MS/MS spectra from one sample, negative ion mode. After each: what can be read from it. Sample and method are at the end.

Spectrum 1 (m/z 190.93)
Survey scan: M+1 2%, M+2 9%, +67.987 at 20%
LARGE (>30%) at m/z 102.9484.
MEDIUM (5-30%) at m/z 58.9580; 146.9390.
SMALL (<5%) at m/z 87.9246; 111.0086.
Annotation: Likely inorganic or metal-containing ion. Estimated probability 0.80. Elutes at 749 s. Energy setting: 30.

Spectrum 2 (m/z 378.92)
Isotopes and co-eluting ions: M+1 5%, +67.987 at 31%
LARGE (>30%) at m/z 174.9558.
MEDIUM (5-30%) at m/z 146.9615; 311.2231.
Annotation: Likely inorganic or metal-containing ion. Estimated probability 0.80. Elutes at 752 s. Energy setting: 30.

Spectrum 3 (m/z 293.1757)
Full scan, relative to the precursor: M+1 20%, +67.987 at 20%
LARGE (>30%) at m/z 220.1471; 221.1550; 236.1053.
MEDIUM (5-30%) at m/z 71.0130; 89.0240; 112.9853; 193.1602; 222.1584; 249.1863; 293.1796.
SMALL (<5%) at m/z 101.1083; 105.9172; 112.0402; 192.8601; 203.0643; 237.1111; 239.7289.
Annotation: Low-mass fragments fit 89.0240 C3H5O3-. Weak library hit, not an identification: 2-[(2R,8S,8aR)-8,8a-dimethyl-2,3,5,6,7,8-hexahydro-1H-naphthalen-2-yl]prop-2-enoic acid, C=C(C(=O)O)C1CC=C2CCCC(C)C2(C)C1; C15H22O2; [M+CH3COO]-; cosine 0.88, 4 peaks. Elutes at 753 s. Energy setting: 30.

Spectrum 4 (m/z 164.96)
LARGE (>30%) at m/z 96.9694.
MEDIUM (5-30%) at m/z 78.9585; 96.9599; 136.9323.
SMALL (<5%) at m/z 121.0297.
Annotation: Likely inorganic or metal-containing ion. Estimated probability 0.80. Elutes at 753 s. Energy setting: 30.

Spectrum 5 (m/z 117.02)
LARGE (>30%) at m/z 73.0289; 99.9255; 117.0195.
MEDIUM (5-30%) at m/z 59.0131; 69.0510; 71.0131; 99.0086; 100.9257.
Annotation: Low-mass fragments fit 99.0086 C4H3O3-, 73.0289 C3H5O2-. The spectrum may be mixed. Elutes at 753 s. Energy setting: 30.

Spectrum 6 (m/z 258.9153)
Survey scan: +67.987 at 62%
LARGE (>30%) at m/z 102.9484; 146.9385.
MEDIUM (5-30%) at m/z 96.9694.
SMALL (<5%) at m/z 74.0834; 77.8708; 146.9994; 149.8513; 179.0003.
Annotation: Likely inorganic or metal-containing ion. Estimated probability 0.80. Elutes at 754 s. Energy setting: 30.

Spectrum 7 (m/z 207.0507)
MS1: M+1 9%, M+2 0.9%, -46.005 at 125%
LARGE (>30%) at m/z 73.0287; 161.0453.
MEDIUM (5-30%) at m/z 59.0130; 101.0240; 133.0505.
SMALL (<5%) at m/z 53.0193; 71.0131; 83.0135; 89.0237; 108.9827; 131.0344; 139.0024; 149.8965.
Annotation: Low-mass fragments fit 161.0453 C6H9O5-, 133.0505 C5H9O4-, 101.0240 C4H5O3-. Often a marker: 161.0453 (hexose fragment); isomers are possible. Elutes at 756 s. Energy setting: 30.

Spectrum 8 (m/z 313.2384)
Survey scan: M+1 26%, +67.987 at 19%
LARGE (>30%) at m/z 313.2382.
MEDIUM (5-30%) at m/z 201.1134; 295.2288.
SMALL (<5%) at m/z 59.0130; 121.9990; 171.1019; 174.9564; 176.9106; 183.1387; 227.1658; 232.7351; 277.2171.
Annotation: Low-mass fragments fit 171.1019 C9H15O3-. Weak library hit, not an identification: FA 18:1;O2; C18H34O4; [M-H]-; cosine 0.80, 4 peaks. Elutes at 756 s. Energy setting: 30.

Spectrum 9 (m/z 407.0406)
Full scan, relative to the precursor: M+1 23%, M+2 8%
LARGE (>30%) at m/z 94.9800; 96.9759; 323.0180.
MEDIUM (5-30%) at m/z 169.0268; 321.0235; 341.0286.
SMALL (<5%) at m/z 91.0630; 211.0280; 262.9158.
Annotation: No confident match or formula. Elutes at 757 s. Energy setting: 30.

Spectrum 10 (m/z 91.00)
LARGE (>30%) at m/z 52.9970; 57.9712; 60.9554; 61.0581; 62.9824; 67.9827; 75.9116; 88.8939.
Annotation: Likely inorganic or metal-containing ion. Estimated probability 0.65. Elutes at 758 s. Energy setting: 30.

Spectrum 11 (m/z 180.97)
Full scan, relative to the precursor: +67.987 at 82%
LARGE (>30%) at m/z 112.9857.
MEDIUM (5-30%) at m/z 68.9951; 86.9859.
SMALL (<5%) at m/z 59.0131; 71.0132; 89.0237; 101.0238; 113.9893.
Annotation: Likely inorganic or metal-containing ion. Estimated probability 0.80. Elutes at 759 s. Energy setting: 30.

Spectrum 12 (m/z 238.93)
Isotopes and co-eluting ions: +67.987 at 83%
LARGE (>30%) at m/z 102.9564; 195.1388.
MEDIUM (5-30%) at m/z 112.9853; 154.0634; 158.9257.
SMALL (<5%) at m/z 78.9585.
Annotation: Likely inorganic or metal-containing ion. Estimated probability 0.80. Elutes at 760 s. Energy setting: 30.

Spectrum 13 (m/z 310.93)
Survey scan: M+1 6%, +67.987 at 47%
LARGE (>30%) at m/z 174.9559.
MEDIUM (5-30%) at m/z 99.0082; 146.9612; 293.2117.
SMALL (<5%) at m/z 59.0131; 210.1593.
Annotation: Likely inorganic or metal-containing ion. Estimated probability 0.80. Elutes at 760 s. Energy setting: 30.

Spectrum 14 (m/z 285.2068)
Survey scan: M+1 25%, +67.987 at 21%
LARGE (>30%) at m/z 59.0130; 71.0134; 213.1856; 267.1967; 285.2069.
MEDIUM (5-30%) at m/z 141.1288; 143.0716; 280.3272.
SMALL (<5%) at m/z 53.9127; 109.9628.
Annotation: Low-mass fragments fit 143.0716 C7H11O3-, 71.0134 C3H3O2-. Elutes at 761 s. Energy setting: 30.

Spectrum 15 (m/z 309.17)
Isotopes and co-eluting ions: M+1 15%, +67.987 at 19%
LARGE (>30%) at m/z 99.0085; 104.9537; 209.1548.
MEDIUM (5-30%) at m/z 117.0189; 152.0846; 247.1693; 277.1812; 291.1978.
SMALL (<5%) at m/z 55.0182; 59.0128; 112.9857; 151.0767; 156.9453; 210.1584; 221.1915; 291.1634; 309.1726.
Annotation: Low-mass fragments fit 117.0189 C4H5O4-, 99.0085 C4H3O3-. Elutes at 761 s. Energy setting: 30.

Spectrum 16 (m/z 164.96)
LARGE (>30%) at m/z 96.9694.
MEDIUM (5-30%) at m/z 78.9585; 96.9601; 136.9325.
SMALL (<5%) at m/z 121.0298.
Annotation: Likely inorganic or metal-containing ion. Estimated probability 0.80. Elutes at 764 s. Energy setting: 30.

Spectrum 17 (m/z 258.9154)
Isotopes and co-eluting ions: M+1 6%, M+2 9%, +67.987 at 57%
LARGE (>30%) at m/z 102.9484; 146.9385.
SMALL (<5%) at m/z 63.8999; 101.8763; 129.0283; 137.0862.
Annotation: Likely inorganic or metal-containing ion. Estimated probability 0.65. Elutes at 765 s. Energy setting: 30.

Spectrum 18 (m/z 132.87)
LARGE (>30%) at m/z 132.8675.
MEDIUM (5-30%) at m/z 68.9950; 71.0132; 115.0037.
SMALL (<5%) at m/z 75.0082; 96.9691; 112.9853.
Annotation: Unknown. Elutes at 766 s. Energy setting: 30.

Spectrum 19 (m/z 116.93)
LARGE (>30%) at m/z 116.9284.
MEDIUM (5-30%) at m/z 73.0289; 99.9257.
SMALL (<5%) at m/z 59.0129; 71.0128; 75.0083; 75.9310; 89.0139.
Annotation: No annotation. Elutes at 766 s. Energy setting: 30.

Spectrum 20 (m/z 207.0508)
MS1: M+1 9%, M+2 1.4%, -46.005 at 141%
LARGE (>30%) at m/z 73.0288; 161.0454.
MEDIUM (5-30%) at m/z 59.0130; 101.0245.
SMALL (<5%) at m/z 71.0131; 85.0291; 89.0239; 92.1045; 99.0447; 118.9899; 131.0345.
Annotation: Low-mass fragments fit 161.0454 C6H9O5-, 101.0245 C4H5O3-. Often a marker: 161.0454 (hexose fragment); isomers are possible. Elutes at 767 s. Energy setting: 30.

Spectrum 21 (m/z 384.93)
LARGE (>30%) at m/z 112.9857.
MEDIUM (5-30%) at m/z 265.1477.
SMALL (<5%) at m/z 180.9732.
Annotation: Reads as salt cluster ion (C3H10O13P2Na3-). Estimated probability 0.76. Elutes at 767 s. Energy setting: 30.

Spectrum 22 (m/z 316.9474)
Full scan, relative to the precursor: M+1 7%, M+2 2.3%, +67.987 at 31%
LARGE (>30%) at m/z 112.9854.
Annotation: Reads as salt cluster ion (C5H5O10Na4-). Estimated probability 0.91. Elutes at 768 s. Energy setting: 30.

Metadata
Organism or sample type: Zea mays
Acquired on: Thermo Q Exactive Orbitrap
Study design: Maize plants were grown under different temperature regimes (normal, hot day, hot day and hot night). Developing kernels were sampled at several days after pollination.
Sample metadata: treatment: control temperature (normal day / normal night); material: Maize kernel; method: negative mode; time: 16 days after pollination; chromatography: Reversed phase; ACE Excel 2 C18-PFP (100 x 2.1mm, 2um)
Study: 2014 Biotron Experiment Metabolites
Repository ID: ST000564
